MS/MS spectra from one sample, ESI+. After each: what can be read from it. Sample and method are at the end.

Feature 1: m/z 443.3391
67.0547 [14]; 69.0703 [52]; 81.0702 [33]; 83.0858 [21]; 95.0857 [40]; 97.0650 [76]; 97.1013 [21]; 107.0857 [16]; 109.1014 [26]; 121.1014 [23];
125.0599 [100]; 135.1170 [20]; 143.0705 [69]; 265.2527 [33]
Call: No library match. Tentative formulas, best first: C25H47O6+ 0.34. Low-mass fragments fit 143.0705 C7H11O3+, 135.1170 C10H15+, 109.1014 C8H13+, 107.0857 C8H11+, 97.1013 C7H13+, 97.0650 C6H9O+, 95.0857 C7H11+, 83.0858 C6H11+, 81.0702 C6H9+, 69.0703 C5H9+, 67.0547 C5H7+. tR 5.4 min.

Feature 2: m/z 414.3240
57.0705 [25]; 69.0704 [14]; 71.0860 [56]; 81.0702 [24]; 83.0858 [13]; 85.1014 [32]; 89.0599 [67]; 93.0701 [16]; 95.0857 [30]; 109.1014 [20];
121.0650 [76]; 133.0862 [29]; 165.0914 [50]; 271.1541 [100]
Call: Tentatively nonoxynol 4, CCCCCCCCCc1ccc(OCCOCCOCCOCCO)cc1 or a related isomer (C23H40O5, [M+NH4]+). tR 5.4 min.
Annotated peaks: 57.0705 = C4H9+; 69.0704 = C5H9+; 71.0860 = C5H11+; 81.0702 = C6H9+; 83.0858 = C6H11+; 85.1014 = C6H13+; 93.0701 = C7H9+; 95.0857 = C7H11+; 109.1014 = C8H13+; 121.0650 = C8H9O+; 165.0914 = C10H13O2+; 271.1541 = C14H23O5+ loss of C9H21N
Candidates for C23H40O5 [M+NH4]+, with the chance of each: CCCCCCC(C)(C)c1ccc(OCCOCCOCCOCCO)cc1: 30%; nonoxynol 4, CCCCCCCCCc1ccc(OCCOCCOCCOCCO)cc1: 19%; other: 51%

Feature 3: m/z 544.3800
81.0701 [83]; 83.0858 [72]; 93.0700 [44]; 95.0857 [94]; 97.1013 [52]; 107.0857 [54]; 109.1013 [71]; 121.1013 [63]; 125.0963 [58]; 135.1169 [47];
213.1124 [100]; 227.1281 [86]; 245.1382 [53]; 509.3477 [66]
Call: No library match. Formula: undetermined. Low-mass fragments fit 135.1169 C10H15+, 109.1013 C8H13+, 107.0857 C8H11+, 97.1013 C7H13+, 95.0857 C7H11+, 93.0700 C7H9+, 83.0858 C6H11+, 81.0701 C6H9+. tR 5.4 min.

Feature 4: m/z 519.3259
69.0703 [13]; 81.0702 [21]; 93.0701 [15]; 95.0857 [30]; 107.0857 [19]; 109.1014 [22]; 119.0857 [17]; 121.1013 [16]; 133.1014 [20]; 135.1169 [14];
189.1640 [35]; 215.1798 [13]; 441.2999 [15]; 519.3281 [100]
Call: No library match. Tentative formulas, best first: C29H47N2O4S+ 0.28. Low-mass fragments fit 135.1169 C10H15+, 119.0857 C9H11+, 109.1014 C8H13+, 107.0857 C8H11+, 95.0857 C7H11+, 93.0701 C7H9+, 81.0702 C6H9+, 69.0703 C5H9+. tR 5.4 min.

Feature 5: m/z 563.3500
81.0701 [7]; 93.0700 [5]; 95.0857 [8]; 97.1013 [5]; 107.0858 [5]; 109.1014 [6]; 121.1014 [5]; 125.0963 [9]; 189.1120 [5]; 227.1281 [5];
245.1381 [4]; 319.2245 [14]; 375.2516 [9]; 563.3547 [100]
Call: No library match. Tentative formulas, best first: C31H51N2O5S+ 0.09. Low-mass fragments fit 109.1014 C8H13+, 107.0858 C8H11+, 97.1013 C7H13+, 95.0857 C7H11+, 93.0700 C7H9+, 81.0701 C6H9+. tR 5.4 min.

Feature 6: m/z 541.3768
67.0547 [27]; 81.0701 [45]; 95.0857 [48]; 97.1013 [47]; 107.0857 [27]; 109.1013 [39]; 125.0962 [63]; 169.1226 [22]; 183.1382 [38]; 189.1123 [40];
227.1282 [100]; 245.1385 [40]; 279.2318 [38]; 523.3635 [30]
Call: Best ion formula, uncertain: C30H53O8+. tR 5.4 min.
Annotated peaks: 67.0547 = C5H7+; 81.0701 = C6H9+; 95.0857 = C7H11+; 97.1013 = C7H13+; 107.0857 = C8H11+; 109.1013 = C8H13+; 169.1226 = C10H17O2+; 183.1382 = C11H19O2+; 189.1123 = C9H17O4+; 227.1282 = C12H19O4+; 245.1385 = C12H21O5+; 279.2318 = C18H31O2+; 523.3635 = C30H51O7+ loss of H2O

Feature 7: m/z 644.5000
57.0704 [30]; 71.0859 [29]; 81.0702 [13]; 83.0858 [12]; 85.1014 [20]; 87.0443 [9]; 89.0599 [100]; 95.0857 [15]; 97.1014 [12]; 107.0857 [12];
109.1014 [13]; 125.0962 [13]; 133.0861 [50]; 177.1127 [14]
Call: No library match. Formula: undetermined. Low-mass fragments fit 109.1014 C8H13+, 107.0857 C8H11+, 97.1014 C7H13+, 95.0857 C7H11+, 89.0599 C4H9O2+, 87.0443 C4H7O2+, 85.1014 C6H13+, 83.0858 C6H11+, 81.0702 C6H9+, 71.0859 C5H11+, 57.0704 C4H9+. Often a marker: 89.0599 (polyethylene glycol unit); isomers are possible. tR 5.5 min.

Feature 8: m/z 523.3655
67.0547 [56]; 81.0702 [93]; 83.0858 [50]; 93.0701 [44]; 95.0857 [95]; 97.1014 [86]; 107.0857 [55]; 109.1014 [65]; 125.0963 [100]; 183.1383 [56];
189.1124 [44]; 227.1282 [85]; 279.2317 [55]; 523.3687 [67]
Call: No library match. Tentative formulas, best first: C30H51O7+ 0.23. Low-mass fragments fit 109.1014 C8H13+, 107.0857 C8H11+, 97.1014 C7H13+, 95.0857 C7H11+, 93.0701 C7H9+, 83.0858 C6H11+, 81.0702 C6H9+, 67.0547 C5H7+. tR 5.5 min.

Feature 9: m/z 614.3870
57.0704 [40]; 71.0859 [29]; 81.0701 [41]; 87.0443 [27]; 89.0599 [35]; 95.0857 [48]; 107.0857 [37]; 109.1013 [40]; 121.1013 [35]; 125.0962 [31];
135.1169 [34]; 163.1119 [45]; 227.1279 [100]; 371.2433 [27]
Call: Best ion formula, uncertain: C30H57NNaO10+. This ion alone may not settle the call. tR 5.5 min.
Annotated peaks: 57.0704 = C4H9+; 71.0859 = C5H11+; 81.0701 = C6H9+; 87.0443 = C4H7O2+; 89.0599 = C4H9O2+; 95.0857 = C7H11+; 107.0857 = C8H11+; 109.1013 = C8H13+; 135.1169 = C10H15+; 163.1119 = C11H15O+; 227.1279 = C12H19O4+; 371.2433 = C20H35O6+

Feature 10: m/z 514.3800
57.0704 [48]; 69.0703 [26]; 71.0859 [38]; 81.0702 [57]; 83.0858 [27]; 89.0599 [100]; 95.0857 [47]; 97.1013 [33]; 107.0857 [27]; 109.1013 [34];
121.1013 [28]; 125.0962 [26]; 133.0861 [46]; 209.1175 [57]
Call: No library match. Formula: undetermined. Low-mass fragments fit 109.1013 C8H13+, 107.0857 C8H11+, 97.1013 C7H13+, 95.0857 C7H11+, 89.0599 C4H9O2+, 83.0858 C6H11+, 81.0702 C6H9+, 71.0859 C5H11+, 69.0703 C5H9+, 57.0704 C4H9+. Often a marker: 89.0599 (polyethylene glycol unit); isomers are possible. tR 5.5 min.

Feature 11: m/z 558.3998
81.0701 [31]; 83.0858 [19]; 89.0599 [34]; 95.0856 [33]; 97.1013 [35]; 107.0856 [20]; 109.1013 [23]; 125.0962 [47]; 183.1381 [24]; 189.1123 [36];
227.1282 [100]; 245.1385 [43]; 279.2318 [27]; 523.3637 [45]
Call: Best ion formula, uncertain: C30H56NO8+. tR 5.5 min.
Annotated peaks: 81.0701 = C6H9+; 83.0858 = C6H11+; 95.0856 = C7H11+; 97.1013 = C7H13+; 107.0856 = C8H11+; 109.1013 = C8H13+; 183.1381 = C11H19O2+; 189.1123 = C9H17O4+; 227.1282 = C12H19O4+; 245.1385 = C12H21O5+; 279.2318 = C18H31O2+; 523.3637 = C30H51O7+ loss of H2O + NH3

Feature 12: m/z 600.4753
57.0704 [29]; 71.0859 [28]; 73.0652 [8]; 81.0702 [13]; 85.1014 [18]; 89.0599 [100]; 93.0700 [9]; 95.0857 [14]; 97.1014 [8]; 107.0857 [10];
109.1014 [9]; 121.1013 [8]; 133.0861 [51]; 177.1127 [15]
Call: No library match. Formula: undetermined. Low-mass fragments fit 109.1014 C8H13+, 107.0857 C8H11+, 97.1014 C7H13+, 95.0857 C7H11+, 93.0700 C7H9+, 89.0599 C4H9O2+, 85.1014 C6H13+, 81.0702 C6H9+, 73.0652 C4H9O+, 71.0859 C5H11+, 57.0704 C4H9+. Often a marker: 89.0599 (polyethylene glycol unit); isomers are possible. tR 5.5 min.

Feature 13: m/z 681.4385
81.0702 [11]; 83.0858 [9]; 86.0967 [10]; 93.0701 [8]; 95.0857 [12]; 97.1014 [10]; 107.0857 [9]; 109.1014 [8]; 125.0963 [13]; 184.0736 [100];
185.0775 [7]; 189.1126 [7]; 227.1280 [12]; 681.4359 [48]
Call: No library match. Formula: undetermined. Low-mass fragments fit 109.1014 C8H13+, 107.0857 C8H11+, 97.1014 C7H13+, 95.0857 C7H11+, 93.0701 C7H9+, 86.0967 C5H12N+, 83.0858 C6H11+, 81.0702 C6H9+. tR 5.5 min.

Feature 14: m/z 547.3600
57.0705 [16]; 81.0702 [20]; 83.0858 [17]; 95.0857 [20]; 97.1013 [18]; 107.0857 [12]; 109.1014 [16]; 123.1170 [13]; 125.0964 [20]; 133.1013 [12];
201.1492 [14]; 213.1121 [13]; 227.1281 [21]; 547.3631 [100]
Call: Likely formula C30H52O7 ([M+Na]+, ion C30H52NaO7+). A better scan would help confirm this. tR 5.5 min.
Annotated peaks: 57.0705 = C4H9+; 81.0702 = C6H9+; 83.0858 = C6H11+; 95.0857 = C7H11+; 97.1013 = C7H13+; 107.0857 = C8H11+; 109.1014 = C8H13+; 123.1170 = C9H15+; 201.1492 = C11H21O3+; 213.1121 = C11H17O4+; 227.1281 = C12H19O4+; 547.3631 = C30H52NaO7+ (precursor)

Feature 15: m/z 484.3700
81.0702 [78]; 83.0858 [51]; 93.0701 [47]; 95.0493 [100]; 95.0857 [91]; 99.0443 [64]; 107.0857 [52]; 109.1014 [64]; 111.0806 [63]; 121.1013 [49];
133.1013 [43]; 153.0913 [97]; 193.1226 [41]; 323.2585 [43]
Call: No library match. Formula: undetermined. Low-mass fragments fit 109.1014 C8H13+, 107.0857 C8H11+, 95.0857 C7H11+, 93.0701 C7H9+, 83.0858 C6H11+, 81.0702 C6H9+. tR 5.5 min.

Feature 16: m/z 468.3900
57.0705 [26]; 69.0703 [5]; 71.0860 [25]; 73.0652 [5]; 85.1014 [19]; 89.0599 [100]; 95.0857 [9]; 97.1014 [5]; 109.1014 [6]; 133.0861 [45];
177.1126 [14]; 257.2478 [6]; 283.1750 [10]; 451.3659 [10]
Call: Tentatively Hexaethylene glycol monododecyl ether, CCCCCCCCCCCCOCCOCCOCCOCCOCCOCCO or a related isomer (C24H50O7, [M+NH4]+). Class: Organooxygen compounds. tR 5.5 min.
Annotated peaks: 57.0705 = C4H9+; 69.0703 = C5H9+; 71.0860 = C5H11+; 73.0652 = C4H9O+; 85.1014 = C6H13+; 95.0857 = C7H11+; 97.1014 = C7H13+; 109.1014 = C8H13+; 257.2478 = C16H33O2+; 283.1750 = C12H27O7+ loss of C12H27N; 451.3659 = C24H51O7+ loss of NH3
Candidates for C24H50O7 [M+NH4]+, with the chance of each: Hexaethylene glycol monododecyl ether, CCCCCCCCCCCCOCCOCCOCCOCCOCCOCCO: 55%; other: 45%

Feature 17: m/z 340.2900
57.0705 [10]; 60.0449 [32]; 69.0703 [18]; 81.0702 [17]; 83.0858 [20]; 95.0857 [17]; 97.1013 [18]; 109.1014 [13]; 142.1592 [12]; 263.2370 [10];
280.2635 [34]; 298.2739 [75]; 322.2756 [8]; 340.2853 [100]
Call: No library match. Formula: undetermined. Low-mass fragments fit 109.1014 C8H13+, 97.1013 C7H13+, 95.0857 C7H11+, 83.0858 C6H11+, 81.0702 C6H9+, 69.0703 C5H9+, 60.0449 C2H6NO+, 57.0705 C4H9+. tR 5.5 min.

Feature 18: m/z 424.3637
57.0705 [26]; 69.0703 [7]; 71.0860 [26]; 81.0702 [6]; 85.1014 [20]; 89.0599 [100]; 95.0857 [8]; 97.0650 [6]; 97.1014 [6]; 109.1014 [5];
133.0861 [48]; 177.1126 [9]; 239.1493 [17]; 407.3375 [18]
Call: Tentatively Laureth-5, CCCCCCCCCCCCOCCOCCOCCOCCOCCO or a related isomer (C22H46O6, [M+NH4]+). Class: Organooxygen compounds. tR 5.5 min.
Annotated peaks: 57.0705 = C4H9+; 69.0703 = C5H9+; 71.0860 = C5H11+; 81.0702 = C6H9+; 85.1014 = C6H13+; 95.0857 = C7H11+; 97.0650 = C6H9O+; 97.1014 = C7H13+; 109.1014 = C8H13+; 239.1493 = C10H23O6+ loss of C12H27N; 407.3375 = C22H47O6+ loss of NH3
Candidates for C22H46O6 [M+NH4]+, with the chance of each: Laureth-5, CCCCCCCCCCCCOCCOCCOCCOCCOCCO: 68%; CCCCCC(C)CCCCCOCCOCCOCCOCCOCCO: 7%; CCCCCCCCC(C)CCOCCOCCOCCOCCOCCO: 6%; CCCCCCC(C)CCCCOCCOCCOCCOCCOCCO: 3%; other: 16%

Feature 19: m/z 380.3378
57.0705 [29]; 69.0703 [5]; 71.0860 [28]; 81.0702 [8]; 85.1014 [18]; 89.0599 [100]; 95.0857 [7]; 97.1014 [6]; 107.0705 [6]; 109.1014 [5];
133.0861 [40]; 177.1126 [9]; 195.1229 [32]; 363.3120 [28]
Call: [M+NH4]+ of C20H42O5; probably 3,6,9,12-Tetraoxatetracosan-1-ol, CCCCCCCCCCCCOCCOCCOCCOCCO or a near isomer. Class: Organooxygen compounds. tR 5.5 min.
Annotated peaks: 57.0705 = C4H9+; 69.0703 = C5H9+; 71.0860 = C5H11+; 81.0702 = C6H9+; 85.1014 = C6H13+; 95.0857 = C7H11+; 97.1014 = C7H13+; 107.0705 = C4H11O3+; 109.1014 = C8H13+; 195.1229 = C8H19O5+ loss of C12H27N; 363.3120 = C20H43O5+ loss of NH3
Candidates for C20H42O5 [M+NH4]+, with the chance of each: 3,6,9,12-Tetraoxatetracosan-1-ol, CCCCCCCCCCCCOCCOCCOCCOCCO: 78%; 2-[2-[2-[2-(5-methylundecoxy)ethoxy]ethoxy]ethoxy]ethanol, CCCCCCC(C)CCCCOCCOCCOCCOCCO: 5%; other: 17%

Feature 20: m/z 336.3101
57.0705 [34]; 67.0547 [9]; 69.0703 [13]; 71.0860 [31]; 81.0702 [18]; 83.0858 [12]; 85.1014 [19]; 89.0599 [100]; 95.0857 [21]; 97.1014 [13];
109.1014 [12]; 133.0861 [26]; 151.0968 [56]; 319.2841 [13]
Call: [M+NH4]+ of C18H38O4; probably Triethylene Glycol Monododecyl Ether, CCCCCCCCCCCCOCCOCCOCCO or a near isomer. Class: Organooxygen compounds. tR 5.5 min.
Annotated peaks: 57.0705 = C4H9+; 67.0547 = C5H7+; 69.0703 = C5H9+; 71.0860 = C5H11+; 81.0702 = C6H9+; 83.0858 = C6H11+; 85.1014 = C6H13+; 95.0857 = C7H11+; 97.1014 = C7H13+; 109.1014 = C8H13+; 151.0968 = C6H15O4+ loss of C12H27N; 319.2841 = C18H39O4+ loss of NH3
Candidates for C18H38O4 [M+NH4]+, with the chance of each: Triethylene Glycol Monododecyl Ether, CCCCCCCCCCCCOCCOCCOCCO: 76%; 2-[2-[2-(10-methylundecoxy)ethoxy]ethoxy]ethanol, CC(C)CCCCCCCCCOCCOCCOCCO: 3%; other: 21%

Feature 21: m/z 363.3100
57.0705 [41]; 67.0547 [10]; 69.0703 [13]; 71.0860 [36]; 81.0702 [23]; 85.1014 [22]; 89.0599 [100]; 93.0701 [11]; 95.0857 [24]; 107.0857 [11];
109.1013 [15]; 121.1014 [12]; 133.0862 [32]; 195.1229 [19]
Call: Tentatively 3,6,9,12-Tetraoxatetracosan-1-ol, CCCCCCCCCCCCOCCOCCOCCOCCO or a related isomer (C20H42O5, [M+H]+). Class: Organooxygen compounds. tR 5.5 min.
Annotated peaks: 57.0705 = C4H9+; 67.0547 = C5H7+; 69.0703 = C5H9+; 71.0860 = C5H11+; 81.0702 = C6H9+; 85.1014 = C6H13+; 93.0701 = C7H9+; 95.0857 = C7H11+; 107.0857 = C8H11+; 109.1013 = C8H13+; 195.1229 = C8H19O5+ loss of C12H24
Candidates for C20H42O5 [M+H]+, with the chance of each: 3,6,9,12-Tetraoxatetracosan-1-ol, CCCCCCCCCCCCOCCOCCOCCOCCO: 63%; 2-[2-[2-[2-(3-methylundecoxy)ethoxy]ethoxy]ethoxy]ethanol, CCCCCCCCC(C)CCOCCOCCOCCOCCO: 4%; 2-[2-[2-[2-(5-methylundecoxy)ethoxy]ethoxy]ethoxy]ethanol, CCCCCCC(C)CCCCOCCOCCOCCOCCO: 3%; other: 30%

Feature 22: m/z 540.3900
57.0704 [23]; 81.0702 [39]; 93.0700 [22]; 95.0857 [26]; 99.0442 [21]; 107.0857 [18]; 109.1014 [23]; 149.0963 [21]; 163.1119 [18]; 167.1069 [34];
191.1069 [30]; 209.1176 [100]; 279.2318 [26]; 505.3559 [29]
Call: Best ion formula, uncertain: C30H54NO7+. tR 5.5 min.
Annotated peaks: 57.0704 = C4H9+; 81.0702 = C6H9+; 93.0700 = C7H9+; 95.0857 = C7H11+; 99.0442 = C5H7O2+; 107.0857 = C8H11+; 109.1014 = C8H13+; 163.1119 = C11H15O+; 167.1069 = C10H15O2+; 191.1069 = C12H15O2+; 209.1176 = C12H17O3+; 279.2318 = C18H31O2+; 505.3559 = C30H49O6+ loss of H2O + NH3

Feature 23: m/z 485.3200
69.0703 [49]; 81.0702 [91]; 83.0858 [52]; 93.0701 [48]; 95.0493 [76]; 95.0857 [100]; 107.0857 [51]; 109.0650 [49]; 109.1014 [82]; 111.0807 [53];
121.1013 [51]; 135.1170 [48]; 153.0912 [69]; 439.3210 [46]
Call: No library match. Formula: undetermined. Low-mass fragments fit 135.1170 C10H15+, 111.0807 C7H11O+, 109.1014 C8H13+, 107.0857 C8H11+, 95.0857 C7H11+, 93.0701 C7H9+, 83.0858 C6H11+, 81.0702 C6H9+, 69.0703 C5H9+. tR 5.5 min.

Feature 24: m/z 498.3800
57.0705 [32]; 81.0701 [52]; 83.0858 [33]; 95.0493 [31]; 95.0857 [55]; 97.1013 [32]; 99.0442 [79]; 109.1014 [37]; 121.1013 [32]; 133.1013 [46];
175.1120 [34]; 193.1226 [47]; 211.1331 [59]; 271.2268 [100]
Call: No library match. Tentative formulas, best first: C28H52NO6+ 0.77. Assuming C28H52NO6+: peaks explained: 271.2268 C16H31O3+, 211.1331 C12H19O3+, 193.1226 C12H17O2+, 175.1120 C12H15O+, 109.1014 C8H13+, 99.0442 C5H7O2+, 97.1013 C7H13+, 95.0857 C7H11+, 95.0493 C6H7O+, 83.0858 C6H11+, 81.0701 C6H9+, 57.0705 C4H9+. tR 5.6 min.

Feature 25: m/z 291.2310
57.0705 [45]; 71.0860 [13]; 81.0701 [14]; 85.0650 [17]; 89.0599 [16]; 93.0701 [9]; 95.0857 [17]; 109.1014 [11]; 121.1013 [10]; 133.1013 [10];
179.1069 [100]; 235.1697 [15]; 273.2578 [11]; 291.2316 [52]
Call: Likely formula C19H30O2 ([M+H]+, ion C19H31O2+). A better scan would help confirm this. tR 5.6 min.
Annotated peaks: 57.0705 = C4H9+; 71.0860 = C5H11+; 81.0701 = C6H9+; 85.0650 = C5H9O+; 93.0701 = C7H9+ loss of C12H22O2; 95.0857 = C7H11+ loss of C12H20O2; 109.1014 = C8H13+ loss of C11H18O2; 179.1069 = C11H15O2+ loss of C8H16; 235.1697 = C15H23O2+ loss of C4H8; 291.2316 = C19H31O2+ (precursor)

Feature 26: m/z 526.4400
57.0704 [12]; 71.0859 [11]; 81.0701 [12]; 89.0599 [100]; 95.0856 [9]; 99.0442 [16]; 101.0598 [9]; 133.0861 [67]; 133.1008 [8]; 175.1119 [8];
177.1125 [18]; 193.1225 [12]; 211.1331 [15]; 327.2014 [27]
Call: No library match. Formula: undetermined. Low-mass fragments fit 95.0856 C7H11+, 89.0599 C4H9O2+, 81.0701 C6H9+, 71.0859 C5H11+, 57.0704 C4H9+. Often a marker: 89.0599 (polyethylene glycol unit); isomers are possible. tR 5.6 min.

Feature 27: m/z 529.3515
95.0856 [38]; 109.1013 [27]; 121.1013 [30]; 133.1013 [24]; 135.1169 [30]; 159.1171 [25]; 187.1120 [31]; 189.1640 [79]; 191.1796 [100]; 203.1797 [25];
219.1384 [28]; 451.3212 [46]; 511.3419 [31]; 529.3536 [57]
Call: Best ion formula, uncertain: C30H50NaO6+. A better scan would help confirm this. tR 5.6 min.
Annotated peaks: 95.0856 = C7H11+; 109.1013 = C8H13+; 135.1169 = C10H15+; 159.1171 = C12H15+; 187.1120 = C13H15O+; 189.1640 = C14H21+; 191.1796 = C14H23+; 203.1797 = C15H23+; 219.1384 = C14H19O2+; 511.3419 = C30H48NaO5+ loss of H2O; 529.3536 = C30H50NaO6+ (precursor)

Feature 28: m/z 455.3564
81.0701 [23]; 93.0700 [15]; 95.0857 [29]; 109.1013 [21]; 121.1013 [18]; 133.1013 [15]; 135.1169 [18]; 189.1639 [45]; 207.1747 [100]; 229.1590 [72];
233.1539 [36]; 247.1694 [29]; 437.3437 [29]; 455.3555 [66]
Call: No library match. Tentative formulas, best first: C27H51O3S+ 0.35. Low-mass fragments fit 135.1169 C10H15+, 109.1013 C8H13+, 95.0857 C7H11+, 93.0700 C7H9+, 81.0701 C6H9+. tR 5.6 min.

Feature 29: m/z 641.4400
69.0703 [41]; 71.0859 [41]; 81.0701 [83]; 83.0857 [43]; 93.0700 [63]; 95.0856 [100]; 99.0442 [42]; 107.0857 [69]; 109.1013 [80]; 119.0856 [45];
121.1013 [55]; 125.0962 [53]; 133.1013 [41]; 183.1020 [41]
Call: Ion formula C39H61O7+; adduct and structure open. A better scan would help confirm this. tR 5.6 min.
Annotated peaks: 69.0703 = C5H9+; 71.0859 = C5H11+; 81.0701 = C6H9+; 83.0857 = C6H11+; 93.0700 = C7H9+; 95.0856 = C7H11+; 99.0442 = C5H7O2+; 107.0857 = C8H11+; 109.1013 = C8H13+; 119.0856 = C9H11+; 183.1020 = C10H15O3+

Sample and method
Species: Homo sapiens
MS platform: Q Exactive
Method: C18 positive ESI, Q Exactive
Extract: ethanol-water (9:1)
Clinical group: healthy
Material: anal region
Data set: Amerindians UrbanizationGradient
Keywords: feces, urine, skin, urban
